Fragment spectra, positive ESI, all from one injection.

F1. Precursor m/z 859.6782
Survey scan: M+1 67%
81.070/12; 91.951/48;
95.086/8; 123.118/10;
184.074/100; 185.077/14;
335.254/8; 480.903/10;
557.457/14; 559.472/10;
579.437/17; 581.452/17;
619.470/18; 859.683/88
Fragments with one fitting formula: 123.118 C9H15+, 95.086 C7H11+, 81.070 C6H9+. RT = 1143 s CE 27.5.

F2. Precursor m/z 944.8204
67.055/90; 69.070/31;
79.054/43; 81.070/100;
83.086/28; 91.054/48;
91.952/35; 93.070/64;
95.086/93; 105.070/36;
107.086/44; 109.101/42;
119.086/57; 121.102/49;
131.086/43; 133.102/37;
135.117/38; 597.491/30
Fragments with one fitting formula: 135.117 C10H15+, 133.102 C10H13+, 131.086 C10H11+, 121.102 C9H13+, 119.086 C9H11+, 109.101 C8H13+, 107.086 C8H11+, 105.070 C8H9+, 95.086 C7H11+, 93.070 C7H9+, 91.054 C7H7+, 83.086 C6H11+, 81.070 C6H9+, 79.054 C6H7+, 69.070 C5H9+, 67.055 C5H7+. The spectrum may be mixed. RT = 1146 s CE 27.5.

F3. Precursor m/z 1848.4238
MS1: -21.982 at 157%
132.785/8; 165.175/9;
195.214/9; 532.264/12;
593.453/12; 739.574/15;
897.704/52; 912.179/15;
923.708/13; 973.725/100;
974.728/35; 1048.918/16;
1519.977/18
Tentative composition C120H192NaO12+. Another ion of the same compound would help confirm this. Some main peaks are unassigned, so the spectrum may be mixed. RT = 1148 s CE 27.5.

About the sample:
Sample origin: Mus musculus
Acquired on: Thermo Q Exactive Orbitrap
Treatment: vehicle
Medium: control diet
Material: blood plasma
Sample metadata: sample source: Plasma; diet: ctrl
Study: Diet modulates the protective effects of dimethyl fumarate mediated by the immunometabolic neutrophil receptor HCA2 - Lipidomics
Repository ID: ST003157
